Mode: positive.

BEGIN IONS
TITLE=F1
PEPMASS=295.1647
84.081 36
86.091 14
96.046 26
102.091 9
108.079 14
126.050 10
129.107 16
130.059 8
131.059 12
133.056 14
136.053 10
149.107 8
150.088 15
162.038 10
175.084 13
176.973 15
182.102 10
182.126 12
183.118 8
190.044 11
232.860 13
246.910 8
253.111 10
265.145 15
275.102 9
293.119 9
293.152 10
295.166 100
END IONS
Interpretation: Neutral losses: C6H10O4 to 149.107. Small ions: 149.107 C9H13N2+, 131.059 C8H7N2+, 84.081 C5H10N+. Possible markers: 84.081 (lysine or pipecolate immonium). It comes off at 43 s.

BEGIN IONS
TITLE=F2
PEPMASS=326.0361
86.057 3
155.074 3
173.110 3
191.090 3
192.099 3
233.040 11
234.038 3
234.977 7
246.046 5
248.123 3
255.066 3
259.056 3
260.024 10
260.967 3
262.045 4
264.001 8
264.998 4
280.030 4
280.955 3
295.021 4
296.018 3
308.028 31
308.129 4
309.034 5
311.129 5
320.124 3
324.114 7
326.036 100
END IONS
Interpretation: Tentative composition C11H12N5O3S2+. It comes off at 86 s.

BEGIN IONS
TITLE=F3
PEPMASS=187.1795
116.102 4
127.034 3
128.013 3
134.986 3
141.082 3
141.093 4
143.996 4
158.019 6
163.948 4
164.038 2
170.153 54 C10H20NO+ (loss of NH3)
171.110 4
171.155 2
185.074 4
187.179 100 C10H23N2O+ precursor
END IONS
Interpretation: Likely formula C10H22N2O ([M+H]+, ion C10H23N2O+). This scan alone may not settle the call. Estimated probability 0.70. It comes off at 108 s.
